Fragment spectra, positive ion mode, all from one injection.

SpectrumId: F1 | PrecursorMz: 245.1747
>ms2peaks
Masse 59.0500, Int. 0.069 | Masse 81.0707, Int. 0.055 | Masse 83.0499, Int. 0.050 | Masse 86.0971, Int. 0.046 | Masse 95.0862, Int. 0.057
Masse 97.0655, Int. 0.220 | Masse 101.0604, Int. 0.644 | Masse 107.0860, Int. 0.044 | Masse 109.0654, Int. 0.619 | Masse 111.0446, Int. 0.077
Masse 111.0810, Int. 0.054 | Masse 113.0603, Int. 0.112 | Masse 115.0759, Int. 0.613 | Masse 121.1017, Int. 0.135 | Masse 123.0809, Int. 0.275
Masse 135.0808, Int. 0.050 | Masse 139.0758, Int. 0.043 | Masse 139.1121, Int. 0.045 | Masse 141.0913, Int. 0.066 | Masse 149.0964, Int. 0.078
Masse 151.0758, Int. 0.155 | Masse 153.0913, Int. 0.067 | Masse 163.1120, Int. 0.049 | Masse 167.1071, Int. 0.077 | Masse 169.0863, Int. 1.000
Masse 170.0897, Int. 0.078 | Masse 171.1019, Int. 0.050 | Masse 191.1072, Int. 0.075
C13H25O4+; most likely C13H24O4 as [M+H]+. No structure assigned. Estimated probability 0.72. tR 466 s.
Assigned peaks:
- m/z 59.0500 C3H7O+
- m/z 81.0707 C6H9+
- m/z 83.0499 C5H7O+
- m/z 95.0862 C7H11+
- m/z 97.0655 C6H9O+
- m/z 101.0604 C5H9O2+
- m/z 107.0860 C8H11+
- m/z 109.0654 C7H9O+
- m/z 111.0446 C6H7O2+
- m/z 111.0810 C7H11O+
- m/z 113.0603 C6H9O2+
- m/z 115.0759 C6H11O2+
- m/z 121.1017 C9H13+
- m/z 123.0809 C8H11O+
- m/z 139.1121 C9H15O+
- m/z 141.0913 C8H13O2+
- m/z 149.0964 C10H13O+ (C3H12O3 lost)
- m/z 163.1120 C11H15O+ (C2H10O3 lost)
- m/z 167.1071 C10H15O2+ (C3H10O2 lost)

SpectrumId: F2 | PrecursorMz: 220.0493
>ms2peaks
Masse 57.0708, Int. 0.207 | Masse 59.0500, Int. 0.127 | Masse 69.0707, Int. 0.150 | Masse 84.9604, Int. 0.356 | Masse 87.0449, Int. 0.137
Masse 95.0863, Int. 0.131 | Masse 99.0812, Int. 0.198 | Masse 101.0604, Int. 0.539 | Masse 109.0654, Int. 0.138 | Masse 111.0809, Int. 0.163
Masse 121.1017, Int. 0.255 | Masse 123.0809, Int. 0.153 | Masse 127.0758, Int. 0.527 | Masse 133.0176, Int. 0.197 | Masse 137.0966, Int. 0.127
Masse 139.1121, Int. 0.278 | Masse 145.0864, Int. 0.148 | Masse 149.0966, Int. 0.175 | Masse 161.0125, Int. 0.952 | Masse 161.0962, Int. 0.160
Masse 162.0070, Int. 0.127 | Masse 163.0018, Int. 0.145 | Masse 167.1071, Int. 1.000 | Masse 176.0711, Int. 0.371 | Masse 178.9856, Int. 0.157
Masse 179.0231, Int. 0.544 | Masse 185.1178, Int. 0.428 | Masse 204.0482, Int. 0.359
Likely calcium adduct ion: CaC6H14NO5+. Estimated probability 0.51. tR 469 s.

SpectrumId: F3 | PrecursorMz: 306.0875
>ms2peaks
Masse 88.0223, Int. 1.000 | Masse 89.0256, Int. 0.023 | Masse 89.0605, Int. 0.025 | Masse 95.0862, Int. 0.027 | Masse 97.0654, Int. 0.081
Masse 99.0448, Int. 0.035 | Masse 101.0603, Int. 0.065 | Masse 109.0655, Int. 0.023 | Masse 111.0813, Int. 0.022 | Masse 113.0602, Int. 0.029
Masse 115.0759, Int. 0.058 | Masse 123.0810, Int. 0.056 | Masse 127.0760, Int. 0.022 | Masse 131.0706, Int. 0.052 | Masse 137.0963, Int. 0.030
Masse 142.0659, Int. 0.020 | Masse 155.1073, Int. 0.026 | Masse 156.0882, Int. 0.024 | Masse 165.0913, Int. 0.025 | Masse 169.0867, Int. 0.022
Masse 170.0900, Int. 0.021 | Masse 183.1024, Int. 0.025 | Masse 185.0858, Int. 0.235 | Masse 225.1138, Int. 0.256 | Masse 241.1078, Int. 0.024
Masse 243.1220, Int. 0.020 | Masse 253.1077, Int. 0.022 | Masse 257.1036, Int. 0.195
Small ions: 123.0810 C8H11O+, 115.0759 C6H11O2+, 101.0603 C5H9O2+, 97.0654 C6H9O+. Formula: undetermined. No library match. tR 470 s.

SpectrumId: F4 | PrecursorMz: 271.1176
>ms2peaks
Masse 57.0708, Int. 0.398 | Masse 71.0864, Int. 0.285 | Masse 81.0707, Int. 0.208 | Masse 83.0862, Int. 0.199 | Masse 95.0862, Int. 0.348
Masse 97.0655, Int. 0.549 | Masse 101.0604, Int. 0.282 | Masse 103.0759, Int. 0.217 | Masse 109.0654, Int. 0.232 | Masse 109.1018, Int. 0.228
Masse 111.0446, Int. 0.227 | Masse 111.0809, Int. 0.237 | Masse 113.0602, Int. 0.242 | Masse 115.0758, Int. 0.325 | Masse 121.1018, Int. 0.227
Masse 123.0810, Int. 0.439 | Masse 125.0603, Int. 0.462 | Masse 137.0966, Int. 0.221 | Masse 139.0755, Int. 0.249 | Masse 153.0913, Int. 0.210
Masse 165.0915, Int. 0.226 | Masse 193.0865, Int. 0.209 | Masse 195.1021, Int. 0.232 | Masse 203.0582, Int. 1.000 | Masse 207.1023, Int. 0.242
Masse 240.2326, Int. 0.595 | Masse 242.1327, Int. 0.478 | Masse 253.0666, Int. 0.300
Neutral losses: CH2O2 + H2O to 207.1023, C5H8O4 to 139.0755, C6H10O4 to 125.0603, C6H8O6 to 95.0862. Small ions: 137.0966 C9H13O+, 125.0603 C7H9O2+, 123.0810 C8H11O+, 121.1018 C9H13+, 115.0758 C6H11O2+, 113.0602 C6H9O2+, 111.0809 C7H11O+, 111.0446 C6H7O2+, 109.1018 C8H13+, 109.0654 C7H9O+, 103.0759 C5H11O2+, 101.0604 C5H9O2+, 97.0655 C6H9O+, 95.0862 C7H11+, 83.0862 C6H11+, 81.0707 C6H9+, 71.0864 C5H11+, 57.0708 C4H9+. Formula: undetermined. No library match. tR 467 s.

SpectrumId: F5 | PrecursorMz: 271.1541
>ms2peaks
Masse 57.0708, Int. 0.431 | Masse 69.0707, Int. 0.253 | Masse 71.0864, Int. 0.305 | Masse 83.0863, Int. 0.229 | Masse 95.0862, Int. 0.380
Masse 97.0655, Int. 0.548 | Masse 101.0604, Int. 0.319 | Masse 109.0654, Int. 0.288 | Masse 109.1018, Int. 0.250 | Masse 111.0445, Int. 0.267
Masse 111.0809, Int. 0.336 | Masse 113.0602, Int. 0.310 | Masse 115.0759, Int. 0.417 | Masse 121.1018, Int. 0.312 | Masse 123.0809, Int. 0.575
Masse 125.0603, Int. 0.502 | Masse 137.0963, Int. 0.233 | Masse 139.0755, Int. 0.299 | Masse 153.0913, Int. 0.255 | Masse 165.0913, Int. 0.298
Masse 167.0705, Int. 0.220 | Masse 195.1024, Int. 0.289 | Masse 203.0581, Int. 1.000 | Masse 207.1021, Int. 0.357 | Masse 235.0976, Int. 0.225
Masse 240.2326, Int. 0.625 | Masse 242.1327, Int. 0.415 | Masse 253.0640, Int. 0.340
Best ion formula, uncertain: C14H23O5+. A better scan would help confirm this. Estimated probability 0.77. tR 469 s.
Assigned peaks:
- m/z 57.0708 C4H9+
- m/z 69.0707 C5H9+
- m/z 71.0864 C5H11+
- m/z 83.0863 C6H11+
- m/z 95.0862 C7H11+
- m/z 97.0655 C6H9O+
- m/z 101.0604 C5H9O2+
- m/z 109.0654 C7H9O+
- m/z 109.1018 C8H13+
- m/z 111.0445 C6H7O2+
- m/z 111.0809 C7H11O+
- m/z 113.0602 C6H9O2+
- m/z 115.0759 C6H11O2+
- m/z 121.1018 C9H13+
- m/z 123.0809 C8H11O+
- m/z 125.0603 C7H9O2+
- m/z 137.0963 C9H13O+
- m/z 139.0755 C8H11O2+
- m/z 153.0913 C9H13O2+
- m/z 165.0913 C10H13O2+
- m/z 167.0705 C9H11O3+
- m/z 195.1024 C11H15O3+ (C3H8O2 lost)
- m/z 207.1021 C12H15O3+ (C2H8O2 lost)

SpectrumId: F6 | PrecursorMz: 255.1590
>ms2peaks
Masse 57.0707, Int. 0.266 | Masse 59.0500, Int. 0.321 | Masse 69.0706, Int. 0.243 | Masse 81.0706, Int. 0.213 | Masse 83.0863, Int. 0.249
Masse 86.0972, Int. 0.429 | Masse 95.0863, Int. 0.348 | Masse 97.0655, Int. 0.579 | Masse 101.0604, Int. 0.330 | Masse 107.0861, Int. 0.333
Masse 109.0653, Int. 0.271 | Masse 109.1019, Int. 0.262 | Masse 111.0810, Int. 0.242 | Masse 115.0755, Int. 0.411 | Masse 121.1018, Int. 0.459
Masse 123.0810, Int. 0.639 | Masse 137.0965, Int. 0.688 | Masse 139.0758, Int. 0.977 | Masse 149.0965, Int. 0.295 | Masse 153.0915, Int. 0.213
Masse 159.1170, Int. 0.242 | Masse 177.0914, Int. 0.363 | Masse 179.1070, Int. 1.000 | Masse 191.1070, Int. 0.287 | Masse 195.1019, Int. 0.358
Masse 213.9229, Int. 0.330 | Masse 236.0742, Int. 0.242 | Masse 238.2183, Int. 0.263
Neutral losses: C6H10O4 to 109.1019. Small ions: 123.0810 C8H11O+, 121.1018 C9H13+, 111.0810 C7H11O+, 109.1019 C8H13+, 109.0653 C7H9O+, 107.0861 C8H11+, 101.0604 C5H9O2+, 97.0655 C6H9O+, 95.0863 C7H11+, 86.0972 C5H12N+, 83.0863 C6H11+, 81.0706 C6H9+, 69.0706 C5H9+, 59.0500 C3H7O+, 57.0707 C4H9+. Often a marker: 86.0972 (leucine or isoleucine immonium); isomers are possible. Formula: undetermined. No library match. tR 469 s.

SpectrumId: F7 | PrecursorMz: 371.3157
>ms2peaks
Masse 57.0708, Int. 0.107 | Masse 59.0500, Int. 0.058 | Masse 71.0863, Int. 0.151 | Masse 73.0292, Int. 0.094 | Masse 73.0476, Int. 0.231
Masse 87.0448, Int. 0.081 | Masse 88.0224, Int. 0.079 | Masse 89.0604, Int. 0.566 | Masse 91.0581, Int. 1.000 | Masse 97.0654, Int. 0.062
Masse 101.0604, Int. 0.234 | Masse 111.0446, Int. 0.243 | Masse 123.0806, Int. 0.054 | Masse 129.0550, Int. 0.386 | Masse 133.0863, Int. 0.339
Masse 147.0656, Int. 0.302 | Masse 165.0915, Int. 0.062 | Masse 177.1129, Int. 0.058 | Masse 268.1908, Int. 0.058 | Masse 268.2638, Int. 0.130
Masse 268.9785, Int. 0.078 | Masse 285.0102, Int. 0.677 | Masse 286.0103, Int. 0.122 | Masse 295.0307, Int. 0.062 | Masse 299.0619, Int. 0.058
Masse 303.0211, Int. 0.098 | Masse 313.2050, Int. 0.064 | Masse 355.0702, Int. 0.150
The ion is C22H43O4+. Likely class: Fatty Acyls. Estimated probability 0.97. tR 467 s.
Assigned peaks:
- m/z 57.0708 C4H9+
- m/z 59.0500 C3H7O+
- m/z 71.0863 C5H11+
- m/z 73.0292 C3H5O2+
- m/z 87.0448 C4H7O2+
- m/z 97.0654 C6H9O+
- m/z 101.0604 C5H9O2+
- m/z 111.0446 C6H7O2+
- m/z 123.0806 C8H11O+
- m/z 129.0550 C6H9O3+
- m/z 147.0656 C6H11O4+
- m/z 165.0915 C10H13O2+

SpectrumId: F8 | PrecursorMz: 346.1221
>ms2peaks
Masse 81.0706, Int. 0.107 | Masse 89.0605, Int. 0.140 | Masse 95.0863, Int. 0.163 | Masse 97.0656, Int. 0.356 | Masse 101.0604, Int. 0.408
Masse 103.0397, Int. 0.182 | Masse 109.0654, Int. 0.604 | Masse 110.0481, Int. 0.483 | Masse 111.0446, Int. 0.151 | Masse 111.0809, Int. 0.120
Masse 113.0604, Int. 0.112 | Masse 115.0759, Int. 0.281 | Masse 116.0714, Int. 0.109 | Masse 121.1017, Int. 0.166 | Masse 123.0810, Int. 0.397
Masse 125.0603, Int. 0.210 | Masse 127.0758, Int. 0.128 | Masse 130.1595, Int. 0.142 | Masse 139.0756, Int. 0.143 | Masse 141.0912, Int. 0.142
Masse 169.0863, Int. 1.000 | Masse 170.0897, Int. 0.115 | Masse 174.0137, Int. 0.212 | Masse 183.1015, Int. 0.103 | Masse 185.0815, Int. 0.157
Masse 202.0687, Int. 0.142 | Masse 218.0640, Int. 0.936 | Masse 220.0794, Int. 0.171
Ranked ion formulas (unconfirmed): C17H20N3O3S+, score 0.87. Top candidate: [M+H]+ of C17H19N3O3S. If C17H20N3O3S+: peaks explained: 220.0794 C12H14NOS+, 218.0640 C12H12NOS+, 202.0687 C12H12NS+, 169.0863 C9H13O3+, 141.0912 C8H13O2+, 139.0756 C8H11O2+, 127.0758 C7H11O2+, 125.0603 C7H9O2+, 123.0810 C8H11O+, 121.1017 C9H13+, 116.0714 C5H10NO2+, 115.0759 C6H11O2+, 113.0604 C6H9O2+, 111.0809 C7H11O+, 111.0446 C6H7O2+, 109.0654 C7H9O+, 103.0397 C4H7O3+, 101.0604 C5H9O2+, 97.0656 C6H9O+, 95.0863 C7H11+, 81.0706 C6H9+. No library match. tR 467 s.

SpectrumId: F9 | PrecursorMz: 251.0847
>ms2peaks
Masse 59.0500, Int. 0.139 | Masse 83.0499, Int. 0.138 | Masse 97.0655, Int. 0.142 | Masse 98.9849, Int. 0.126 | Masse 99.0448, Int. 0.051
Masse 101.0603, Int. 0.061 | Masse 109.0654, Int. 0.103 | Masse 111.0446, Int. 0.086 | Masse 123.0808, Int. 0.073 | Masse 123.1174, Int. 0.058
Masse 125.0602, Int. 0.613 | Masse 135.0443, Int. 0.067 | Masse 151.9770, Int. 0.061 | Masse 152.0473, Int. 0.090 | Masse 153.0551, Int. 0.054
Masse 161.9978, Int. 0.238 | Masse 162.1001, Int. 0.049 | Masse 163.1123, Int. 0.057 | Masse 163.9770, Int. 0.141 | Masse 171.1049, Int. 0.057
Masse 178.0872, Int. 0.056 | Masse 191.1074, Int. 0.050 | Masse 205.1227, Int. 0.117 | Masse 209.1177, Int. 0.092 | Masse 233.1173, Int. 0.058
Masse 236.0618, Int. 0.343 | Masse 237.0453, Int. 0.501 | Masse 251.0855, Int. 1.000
Small ions: 125.0602 C7H9O2+, 123.1174 C9H15+, 123.0808 C8H11O+, 111.0446 C6H7O2+, 109.0654 C7H9O+, 99.0448 C5H7O2+, 97.0655 C6H9O+, 83.0499 C5H7O+, 59.0500 C3H7O+. Formula: undetermined. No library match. tR 466 s.

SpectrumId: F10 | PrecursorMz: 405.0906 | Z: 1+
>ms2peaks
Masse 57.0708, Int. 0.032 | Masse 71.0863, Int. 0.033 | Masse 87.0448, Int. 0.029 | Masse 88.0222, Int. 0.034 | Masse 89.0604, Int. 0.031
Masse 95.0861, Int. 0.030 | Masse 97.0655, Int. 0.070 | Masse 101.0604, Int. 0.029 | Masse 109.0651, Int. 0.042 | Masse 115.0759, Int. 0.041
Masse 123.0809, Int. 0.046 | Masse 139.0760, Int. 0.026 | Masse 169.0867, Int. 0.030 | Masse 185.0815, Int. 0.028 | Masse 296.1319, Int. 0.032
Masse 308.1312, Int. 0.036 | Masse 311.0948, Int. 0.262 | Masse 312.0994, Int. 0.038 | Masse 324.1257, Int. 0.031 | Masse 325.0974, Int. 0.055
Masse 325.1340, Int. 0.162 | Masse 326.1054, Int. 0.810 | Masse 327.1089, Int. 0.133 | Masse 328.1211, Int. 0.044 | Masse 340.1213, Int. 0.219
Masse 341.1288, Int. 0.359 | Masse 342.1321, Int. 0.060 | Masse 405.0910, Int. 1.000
Neutral losses: SO3 to 325.1340. Ranked ion formulas (unconfirmed): C22H17N2O4S+, score 0.62. Top candidate: [M+H]+ of C22H16N2O4S. If C22H17N2O4S+: fragments: 341.1288 C22H17N2O2+, 325.1340 C22H17N2O+, 325.0974 C21H13N2O2+, 109.0651 C7H9O+, 97.0655 C6H9O+, 88.0222 C3H6NS+. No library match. tR 469 s.

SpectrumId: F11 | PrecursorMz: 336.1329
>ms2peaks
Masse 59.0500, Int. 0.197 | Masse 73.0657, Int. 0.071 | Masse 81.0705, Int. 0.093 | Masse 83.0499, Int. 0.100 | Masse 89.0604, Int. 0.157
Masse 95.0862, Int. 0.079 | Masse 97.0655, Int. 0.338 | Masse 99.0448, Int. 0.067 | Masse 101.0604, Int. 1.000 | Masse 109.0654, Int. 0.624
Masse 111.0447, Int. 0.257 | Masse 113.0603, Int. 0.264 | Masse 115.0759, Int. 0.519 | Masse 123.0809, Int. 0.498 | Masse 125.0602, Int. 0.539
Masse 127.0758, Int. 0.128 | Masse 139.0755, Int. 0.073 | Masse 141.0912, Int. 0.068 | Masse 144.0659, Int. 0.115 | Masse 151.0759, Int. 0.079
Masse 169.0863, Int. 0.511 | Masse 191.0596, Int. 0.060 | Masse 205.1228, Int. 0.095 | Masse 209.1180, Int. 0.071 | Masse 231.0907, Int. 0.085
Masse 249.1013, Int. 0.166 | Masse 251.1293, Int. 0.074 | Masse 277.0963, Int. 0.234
Small ions: 144.0659 C6H10NO3+, 127.0758 C7H11O2+, 125.0602 C7H9O2+, 123.0809 C8H11O+, 115.0759 C6H11O2+, 113.0603 C6H9O2+, 111.0447 C6H7O2+, 109.0654 C7H9O+, 101.0604 C5H9O2+, 99.0448 C5H7O2+, 97.0655 C6H9O+, 95.0862 C7H11+, 89.0604 C4H9O2+, 83.0499 C5H7O+, 81.0705 C6H9+, 73.0657 C4H9O+, 59.0500 C3H7O+. Often a marker: 89.0604 (polyethylene glycol unit); isomers are possible. Formula: undetermined. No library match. tR 468 s.

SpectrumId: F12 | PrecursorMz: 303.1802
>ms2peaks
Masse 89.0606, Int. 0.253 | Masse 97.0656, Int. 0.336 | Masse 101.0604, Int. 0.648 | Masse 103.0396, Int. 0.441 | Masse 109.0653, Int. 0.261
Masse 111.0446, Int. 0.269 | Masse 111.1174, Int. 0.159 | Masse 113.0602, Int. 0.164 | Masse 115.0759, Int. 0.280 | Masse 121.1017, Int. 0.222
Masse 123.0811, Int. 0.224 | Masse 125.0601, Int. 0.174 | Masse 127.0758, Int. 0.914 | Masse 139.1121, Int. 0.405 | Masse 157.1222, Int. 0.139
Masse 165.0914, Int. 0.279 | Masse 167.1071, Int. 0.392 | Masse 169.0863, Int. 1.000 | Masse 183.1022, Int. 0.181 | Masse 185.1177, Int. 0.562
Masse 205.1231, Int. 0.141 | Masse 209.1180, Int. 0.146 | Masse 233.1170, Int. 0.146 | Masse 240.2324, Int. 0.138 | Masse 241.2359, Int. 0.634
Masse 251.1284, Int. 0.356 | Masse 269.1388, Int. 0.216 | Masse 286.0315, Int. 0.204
Neutral losses: C6H10O4 to 157.1222. Ranked ion formulas (unconfirmed): C15H27O6+, score 0.74. Top candidate: [M+H]+ of C15H26O6. If C15H27O6+: fragments: 269.1388 C14H21O5+, 251.1284 C14H19O4+, 209.1180 C12H17O3+, 205.1231 C13H17O2+, 185.1177 C10H17O3+, 183.1022 C10H15O3+, 169.0863 C9H13O3+, 167.1071 C10H15O2+, 165.0914 C10H13O2+, 157.1222 C9H17O2+, 139.1121 C9H15O+, 127.0758 C7H11O2+, 125.0601 C7H9O2+, 123.0811 C8H11O+, 121.1017 C9H13+, 115.0759 C6H11O2+, 113.0602 C6H9O2+, 111.1174 C8H15+, 111.0446 C6H7O2+, 109.0653 C7H9O+, 103.0396 C4H7O3+, 101.0604 C5H9O2+, 97.0656 C6H9O+, 89.0606 C4H9O2+. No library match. tR 466 s.

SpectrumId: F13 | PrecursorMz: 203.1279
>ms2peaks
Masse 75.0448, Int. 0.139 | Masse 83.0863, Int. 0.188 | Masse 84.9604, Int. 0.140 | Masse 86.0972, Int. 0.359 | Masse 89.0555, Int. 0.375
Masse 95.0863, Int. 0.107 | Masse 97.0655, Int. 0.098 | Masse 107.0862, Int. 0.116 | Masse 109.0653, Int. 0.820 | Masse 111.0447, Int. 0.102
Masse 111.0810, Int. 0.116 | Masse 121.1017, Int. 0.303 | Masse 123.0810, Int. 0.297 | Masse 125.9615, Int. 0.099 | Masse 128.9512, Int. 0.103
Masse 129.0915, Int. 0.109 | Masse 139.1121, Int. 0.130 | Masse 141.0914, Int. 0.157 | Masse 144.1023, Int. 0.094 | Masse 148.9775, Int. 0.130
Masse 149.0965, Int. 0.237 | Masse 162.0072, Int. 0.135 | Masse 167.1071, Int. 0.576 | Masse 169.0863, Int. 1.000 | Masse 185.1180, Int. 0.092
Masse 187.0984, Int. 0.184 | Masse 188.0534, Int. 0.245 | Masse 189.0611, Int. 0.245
Neutral losses: 2 H2O to 167.1071, 3 H2O to 149.0965, CH2O2 + H2O to 139.1121. Small ions: 129.0915 C7H13O2+, 111.0810 C7H11O+, 97.0655 C6H9O+, 95.0863 C7H11+, 86.0972 C5H12N+, 83.0863 C6H11+, 75.0448 C3H7O2+. Often a marker: 86.0972 (leucine or isoleucine immonium); isomers are possible. Formula: undetermined. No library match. tR 466 s.

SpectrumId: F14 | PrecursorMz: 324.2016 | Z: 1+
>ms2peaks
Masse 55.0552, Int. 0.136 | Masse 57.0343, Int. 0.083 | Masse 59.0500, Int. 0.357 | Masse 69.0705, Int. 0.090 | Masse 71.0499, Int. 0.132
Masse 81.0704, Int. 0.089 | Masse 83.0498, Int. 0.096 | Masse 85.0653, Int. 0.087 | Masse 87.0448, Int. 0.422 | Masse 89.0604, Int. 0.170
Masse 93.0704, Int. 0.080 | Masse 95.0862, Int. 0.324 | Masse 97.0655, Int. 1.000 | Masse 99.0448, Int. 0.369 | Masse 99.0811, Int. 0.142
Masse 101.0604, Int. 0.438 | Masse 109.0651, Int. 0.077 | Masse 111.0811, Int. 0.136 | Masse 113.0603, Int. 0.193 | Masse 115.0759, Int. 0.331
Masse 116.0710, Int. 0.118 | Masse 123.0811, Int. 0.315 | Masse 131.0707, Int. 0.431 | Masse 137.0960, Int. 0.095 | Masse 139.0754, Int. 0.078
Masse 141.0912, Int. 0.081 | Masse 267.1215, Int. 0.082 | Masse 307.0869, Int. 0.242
C14H30NO7+; most likely C14H26O7 as [M+NH4]+. No structure assigned. Estimated probability 0.89. tR 467 s.
Assigned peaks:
- m/z 55.0552 C4H7+
- m/z 57.0343 C3H5O+
- m/z 59.0500 C3H7O+
- m/z 69.0705 C5H9+
- m/z 71.0499 C4H7O+
- m/z 81.0704 C6H9+
- m/z 83.0498 C5H7O+
- m/z 85.0653 C5H9O+
- m/z 87.0448 C4H7O2+
- m/z 89.0604 C4H9O2+
- m/z 93.0704 C7H9+
- m/z 95.0862 C7H11+
- m/z 97.0655 C6H9O+
- m/z 99.0448 C5H7O2+
- m/z 99.0811 C6H11O+
- m/z 101.0604 C5H9O2+
- m/z 109.0651 C7H9O+
- m/z 111.0811 C7H11O+
- m/z 113.0603 C6H9O2+
- m/z 115.0759 C6H11O2+
- m/z 123.0811 C8H11O+
- m/z 131.0707 C6H11O3+
- m/z 137.0960 C9H13O+
- m/z 139.0754 C8H11O2+
- m/z 141.0912 C8H13O2+

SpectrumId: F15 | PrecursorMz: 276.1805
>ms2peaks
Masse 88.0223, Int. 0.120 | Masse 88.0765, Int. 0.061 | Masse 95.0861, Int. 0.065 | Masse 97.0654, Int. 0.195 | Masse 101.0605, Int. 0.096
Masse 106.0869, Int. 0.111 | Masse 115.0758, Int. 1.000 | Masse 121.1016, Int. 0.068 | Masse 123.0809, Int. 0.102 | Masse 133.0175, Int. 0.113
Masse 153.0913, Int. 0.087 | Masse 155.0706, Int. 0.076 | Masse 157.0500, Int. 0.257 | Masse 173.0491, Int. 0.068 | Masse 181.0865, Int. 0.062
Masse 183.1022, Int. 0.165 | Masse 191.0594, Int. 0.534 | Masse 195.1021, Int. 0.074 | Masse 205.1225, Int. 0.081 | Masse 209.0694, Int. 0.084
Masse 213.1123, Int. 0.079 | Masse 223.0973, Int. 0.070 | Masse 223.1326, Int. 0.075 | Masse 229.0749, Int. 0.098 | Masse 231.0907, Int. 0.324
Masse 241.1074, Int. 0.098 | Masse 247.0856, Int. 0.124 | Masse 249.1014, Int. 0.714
Small ions: 115.0758 C6H11O2+, 106.0869 C4H12NO2+, 101.0605 C5H9O2+, 97.0654 C6H9O+, 95.0861 C7H11+, 88.0765 C4H10NO+. Formula: undetermined. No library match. tR 470 s.

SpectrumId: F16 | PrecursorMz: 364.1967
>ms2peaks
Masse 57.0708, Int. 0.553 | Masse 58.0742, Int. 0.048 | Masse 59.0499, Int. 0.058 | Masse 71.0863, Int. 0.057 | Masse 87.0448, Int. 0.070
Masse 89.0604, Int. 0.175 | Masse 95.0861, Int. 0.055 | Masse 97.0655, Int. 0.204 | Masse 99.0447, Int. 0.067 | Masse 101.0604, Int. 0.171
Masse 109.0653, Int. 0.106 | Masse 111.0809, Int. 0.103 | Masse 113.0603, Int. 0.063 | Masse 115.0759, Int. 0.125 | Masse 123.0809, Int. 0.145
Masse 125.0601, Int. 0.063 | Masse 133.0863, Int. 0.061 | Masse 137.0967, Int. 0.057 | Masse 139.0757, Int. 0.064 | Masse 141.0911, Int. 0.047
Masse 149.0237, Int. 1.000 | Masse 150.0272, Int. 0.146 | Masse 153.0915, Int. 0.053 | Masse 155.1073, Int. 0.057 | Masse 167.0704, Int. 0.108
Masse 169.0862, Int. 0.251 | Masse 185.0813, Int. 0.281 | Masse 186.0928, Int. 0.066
C16H30NO8+; most likely C16H26O8 as [M+NH4]+. No structure assigned. Estimated probability 0.82. tR 466 s.
Assigned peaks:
- m/z 57.0708 C4H9+
- m/z 59.0499 C3H7O+
- m/z 71.0863 C5H11+
- m/z 87.0448 C4H7O2+
- m/z 89.0604 C4H9O2+
- m/z 95.0861 C7H11+
- m/z 97.0655 C6H9O+
- m/z 99.0447 C5H7O2+
- m/z 101.0604 C5H9O2+
- m/z 109.0653 C7H9O+
- m/z 111.0809 C7H11O+
- m/z 113.0603 C6H9O2+
- m/z 115.0759 C6H11O2+
- m/z 123.0809 C8H11O+
- m/z 125.0601 C7H9O2+
- m/z 133.0863 C6H13O3+
- m/z 137.0967 C9H13O+
- m/z 139.0757 C8H11O2+
- m/z 141.0911 C8H13O2+
- m/z 149.0237 C8H5O3+
- m/z 153.0915 C9H13O2+
- m/z 155.1073 C9H15O2+
- m/z 167.0704 C9H11O3+
- m/z 169.0862 C9H13O3+
- m/z 185.0813 C9H13O4+
- m/z 186.0928 C12H12NO+

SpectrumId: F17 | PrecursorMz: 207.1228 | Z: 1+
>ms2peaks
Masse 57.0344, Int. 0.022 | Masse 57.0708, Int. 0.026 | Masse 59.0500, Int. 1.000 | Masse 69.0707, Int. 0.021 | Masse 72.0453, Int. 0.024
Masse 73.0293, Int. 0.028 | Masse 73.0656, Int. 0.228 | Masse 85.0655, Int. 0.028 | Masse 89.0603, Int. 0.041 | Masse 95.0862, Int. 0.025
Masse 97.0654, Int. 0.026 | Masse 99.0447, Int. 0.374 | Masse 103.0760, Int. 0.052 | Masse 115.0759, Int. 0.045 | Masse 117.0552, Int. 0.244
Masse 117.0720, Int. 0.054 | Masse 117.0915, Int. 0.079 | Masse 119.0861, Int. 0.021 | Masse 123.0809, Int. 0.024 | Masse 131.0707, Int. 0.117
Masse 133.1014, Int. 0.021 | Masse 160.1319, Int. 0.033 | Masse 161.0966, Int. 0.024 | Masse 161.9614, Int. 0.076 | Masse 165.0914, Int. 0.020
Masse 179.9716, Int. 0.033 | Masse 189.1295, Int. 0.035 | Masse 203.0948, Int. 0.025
C9H19O5+; most likely C9H18O5 as [M+H]+. No structure assigned. Estimated probability 0.84. tR 470 s.
Assigned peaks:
- m/z 59.0500 C3H7O+
- m/z 73.0656 C4H9O+
- m/z 89.0603 C4H9O2+
- m/z 99.0447 C5H7O2+
- m/z 103.0760 C5H11O2+
- m/z 115.0759 C6H11O2+ (C3H8O3 lost)
- m/z 117.0552 C5H9O3+ (C4H10O2 lost)
- m/z 117.0915 C6H13O2+ (C3H6O3 lost)
- m/z 131.0707 C6H11O3+ (C3H8O2 lost)

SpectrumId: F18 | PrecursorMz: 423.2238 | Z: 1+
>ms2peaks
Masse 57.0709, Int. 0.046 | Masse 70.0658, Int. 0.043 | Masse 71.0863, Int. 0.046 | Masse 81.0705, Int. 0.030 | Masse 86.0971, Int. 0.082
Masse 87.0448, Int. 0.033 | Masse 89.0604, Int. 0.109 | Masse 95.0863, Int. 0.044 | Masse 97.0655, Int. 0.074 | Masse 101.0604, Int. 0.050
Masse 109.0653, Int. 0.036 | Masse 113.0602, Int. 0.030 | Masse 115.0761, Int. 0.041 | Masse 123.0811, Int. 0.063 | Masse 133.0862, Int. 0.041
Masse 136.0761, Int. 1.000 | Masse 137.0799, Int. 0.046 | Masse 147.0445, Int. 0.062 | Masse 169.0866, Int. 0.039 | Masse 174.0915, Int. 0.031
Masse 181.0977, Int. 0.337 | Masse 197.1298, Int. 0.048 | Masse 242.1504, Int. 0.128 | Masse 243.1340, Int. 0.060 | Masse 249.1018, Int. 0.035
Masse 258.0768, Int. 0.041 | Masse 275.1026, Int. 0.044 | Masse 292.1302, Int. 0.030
Tentatively Tyr-Gln-Leu, CC(C)CC(NC(=O)C(CCC(N)=O)NC(=O)C(N)Cc1ccc(O)cc1)C(=O)O or a related isomer (C20H30N4O6, [M+H]+). Likely class: Carboxylic acids and derivatives. Estimated probability 0.52. tR 466 s.
Assigned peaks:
- m/z 57.0709 C4H9+
- m/z 70.0658 C4H8N+
- m/z 71.0863 C5H11+
- m/z 86.0971 C5H12N+
- m/z 89.0604 C4H9O2+
- m/z 95.0863 C7H11+
- m/z 97.0655 C6H9O+
- m/z 101.0604 C5H9O2+
- m/z 115.0761 C6H11O2+
- m/z 123.0811 C8H11O+
- m/z 133.0862 C6H13O3+
- m/z 136.0761 C8H10NO+
- m/z 147.0445 C9H7O2+
- m/z 181.0977 C9H13N2O2+
- m/z 197.1298 C10H17N2O2+
- m/z 242.1504 C11H20N3O3+
Possible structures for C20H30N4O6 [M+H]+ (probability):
- Tyr-Gln-Leu, CC(C)CC(NC(=O)C(CCC(N)=O)NC(=O)C(N)Cc1ccc(O)cc1)C(=O)O, p=0.34
- Tyr-Gln-Ile, CCC(C)C(NC(=O)C(CCC(N)=O)NC(=O)C(N)Cc1ccc(O)cc1)C(=O)O, p=0.11
- none of these, p=0.55

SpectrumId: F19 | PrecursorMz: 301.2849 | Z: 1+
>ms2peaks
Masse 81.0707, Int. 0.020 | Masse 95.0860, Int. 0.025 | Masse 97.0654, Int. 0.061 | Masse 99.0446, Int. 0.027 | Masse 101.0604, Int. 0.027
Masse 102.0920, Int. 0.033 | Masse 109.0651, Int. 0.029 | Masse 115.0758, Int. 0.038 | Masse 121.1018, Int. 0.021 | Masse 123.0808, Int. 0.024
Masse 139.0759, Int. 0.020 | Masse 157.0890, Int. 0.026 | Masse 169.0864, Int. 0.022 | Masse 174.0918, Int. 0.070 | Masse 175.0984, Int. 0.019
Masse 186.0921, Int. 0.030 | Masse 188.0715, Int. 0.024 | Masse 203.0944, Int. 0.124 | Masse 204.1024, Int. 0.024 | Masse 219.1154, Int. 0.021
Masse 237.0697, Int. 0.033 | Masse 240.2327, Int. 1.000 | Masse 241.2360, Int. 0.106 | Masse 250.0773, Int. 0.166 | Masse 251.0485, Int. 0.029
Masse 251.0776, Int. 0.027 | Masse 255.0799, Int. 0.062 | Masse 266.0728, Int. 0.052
C17H37N2O2+; most likely C17H36N2O2 as [M+H]+. No structure assigned. Estimated probability 0.80. tR 467 s.
Assigned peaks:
- m/z 97.0654 C6H9O+
- m/z 240.2327 C15H30NO+ (C2H7NO lost)
Possible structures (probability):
- lauramidopropyl dimethylamine oxide, CCCCCCCCCCCC(=O)NCCC[N+](C)(C)[O-] as [M+H]+, p=0.30
- N-[3-(2-hydroxyethylamino)propyl]dodecanamide, CCCCCCCCCCCC(=O)NCCCNCCO as [M+H]+, p=0.08
- 3-(dodecanoylamino)propyl-hydroxy-dimethylazanium, CCCCCCCCCCCC(=O)NCCC[N+](C)(C)O as [M]+, p=0.06
- none of these, p=0.56

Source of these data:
Source given for the study: environmental samples
Study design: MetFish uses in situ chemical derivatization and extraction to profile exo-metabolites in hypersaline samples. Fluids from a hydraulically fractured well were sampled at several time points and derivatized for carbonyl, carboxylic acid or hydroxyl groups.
Material: fracking fluid
Method: amino acid targeted analysis
Dataset: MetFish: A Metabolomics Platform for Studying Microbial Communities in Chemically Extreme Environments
